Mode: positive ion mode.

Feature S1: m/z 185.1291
strong (>30%): 98.061 [C5H8NO+ (C4H9NO lost)] 126.090 [C7H12NO+ (C2H5NO lost)]
medium (5-30%): 62.909 72.000 81.068 89.940 98.952 99.871 106.978 114.970 116.970 123.078 127.098 137.984 141.956 170.048 176.974 177.011
[M+H]+ of C9H16N2O2; best candidate, uncertain: N-[3-(2-oxopyrrolidin-1-yl)propyl]acetamide, CC(=O)NCCCN1CCCC1=O. RT = 0.7 min.
Candidates for C9H16N2O2 [M+H]+, with the chance of each: N-[3-(2-oxopyrrolidin-1-yl)propyl]acetamide, CC(=O)NCCCN1CCCC1=O, p=0.59; other, p=0.41

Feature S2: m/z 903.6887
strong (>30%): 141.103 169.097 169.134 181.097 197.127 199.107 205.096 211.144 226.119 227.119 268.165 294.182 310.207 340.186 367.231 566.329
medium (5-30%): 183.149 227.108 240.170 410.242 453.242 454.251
Formula: undetermined. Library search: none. RT = 4.3 min

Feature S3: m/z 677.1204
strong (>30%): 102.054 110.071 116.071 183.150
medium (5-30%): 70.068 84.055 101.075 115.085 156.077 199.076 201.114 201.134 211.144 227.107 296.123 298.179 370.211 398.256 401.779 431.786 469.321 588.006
Low-mass fragments fit 116.071 C5H10NO2+, 115.085 C5H11N2O+, 102.054 C4H8NO2+, 84.055 C3H6N3+. Formula: undetermined. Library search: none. RT = 3.3 min

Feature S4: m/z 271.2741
strong (>30%): 240.233 [C15H30NO+ (CH5N lost)]
medium (5-30%): 46.004 58.045 79.057 95.085 [C7H11+] 97.100 109.073 109.100 [C8H13+] 135.077 137.093 183.175 [C12H23O+ (C4H12N2 lost)] 184.188 184.207 [C12H26N+ (C4H9NO lost)] 201.080 201.140 207.001 214.929 217.140 240.133 241.238 252.916 254.254
[M+H]+ of C16H34N2O; a weak lead is putrescine-C12:0, CCCCCCCCCCCC(=O)NCCCCN or something close to it. RT = 5.2 min

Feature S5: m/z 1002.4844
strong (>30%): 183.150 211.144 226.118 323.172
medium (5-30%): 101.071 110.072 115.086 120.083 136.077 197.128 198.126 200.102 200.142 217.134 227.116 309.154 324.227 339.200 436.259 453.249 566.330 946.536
Low-mass fragments fit 115.086 C5H11N2O+, 101.071 C4H9N2O+. Formula: undetermined. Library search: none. RT = 5.0 min

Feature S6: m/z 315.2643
strong (>30%): 212.201 [C13H26NO+]
medium (5-30%): 155.144 [C10H19O+] 213.204
weak (<5%): 95.085 137.134 156.148
[M+H]+ of C17H34N2O3; best candidate, uncertain: 2-[3-(decanoylamino)propyl-dimethylazaniumyl]acetate, CCCCCCCCCC(=O)NCCC[N+](C)(C)CC(=O)[O-]. RT = 4.5 min.
Candidates for C17H34N2O3 [M+H]+, with the chance of each: 2-[3-(decanoylamino)propyl-dimethylazaniumyl]acetate, CCCCCCCCCC(=O)NCCC[N+](C)(C)CC(=O)[O-], p=0.53; other, p=0.47

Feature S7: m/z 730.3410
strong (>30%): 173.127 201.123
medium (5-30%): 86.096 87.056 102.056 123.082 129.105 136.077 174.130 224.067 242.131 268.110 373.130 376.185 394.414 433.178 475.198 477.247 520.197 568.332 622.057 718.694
Low-mass fragments fit 123.082 C8H11O+, 102.056 C4H8NO2+, 87.056 C3H7N2O+, 86.096 C5H12N+. Commonly read as 86.096 (leucine or isoleucine immonium), though other structures fit. Formula: undetermined. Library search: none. RT = 3.0 min

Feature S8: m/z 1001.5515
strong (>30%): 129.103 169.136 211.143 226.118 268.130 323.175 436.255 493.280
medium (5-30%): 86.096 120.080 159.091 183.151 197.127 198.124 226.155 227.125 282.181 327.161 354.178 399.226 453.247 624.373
Low-mass fragments fit 169.136 C9H17N2O+, 86.096 C5H12N+. Commonly read as 86.096 (leucine or isoleucine immonium), though other structures fit. Formula: undetermined. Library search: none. RT = 5.1 min

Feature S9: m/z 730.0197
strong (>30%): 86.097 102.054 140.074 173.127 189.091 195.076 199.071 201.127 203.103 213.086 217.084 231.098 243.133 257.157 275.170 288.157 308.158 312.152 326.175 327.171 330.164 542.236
Low-mass fragments fit 102.054 C4H8NO2+, 86.097 C5H12N+. Commonly read as 86.097 (leucine or isoleucine immonium), though other structures fit. Formula: undetermined. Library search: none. RT = 3.2 min

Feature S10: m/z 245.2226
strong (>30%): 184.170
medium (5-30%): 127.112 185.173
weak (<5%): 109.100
Candidate ion formulas, none certain: C13H29N2O2+ 0.23. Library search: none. RT = 3.8 min

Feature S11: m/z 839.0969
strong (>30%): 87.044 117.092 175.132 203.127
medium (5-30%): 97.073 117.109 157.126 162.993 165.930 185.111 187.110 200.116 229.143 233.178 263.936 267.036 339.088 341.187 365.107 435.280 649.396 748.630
Low-mass fragments fit 87.044 C4H7O2+. Formula: undetermined. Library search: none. RT = 10.0 min

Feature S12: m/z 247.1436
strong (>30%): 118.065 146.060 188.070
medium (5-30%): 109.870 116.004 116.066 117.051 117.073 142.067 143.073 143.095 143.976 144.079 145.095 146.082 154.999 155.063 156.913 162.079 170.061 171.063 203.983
Mass differences fit C3H9N to 188.070. Candidate ion formulas, none certain: C14H19N2O2+ 0.47. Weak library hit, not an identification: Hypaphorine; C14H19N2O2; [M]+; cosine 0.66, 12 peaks. RT = 1.3 min

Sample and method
Sample origin: Homo sapiens
Instrument: maXis
Study design: Untargeted LC-MS metabolomics of human breast milk samples to detect maternal drugs and dietary compounds in milk. The runs are milk samples from mothers plus blanks; there is no experimental group design.
Run details: method: RPLC positive mode, maXis impact HD; material: breast milk
Title: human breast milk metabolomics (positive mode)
Tags: breast milk, prenatal, drugs
Accession: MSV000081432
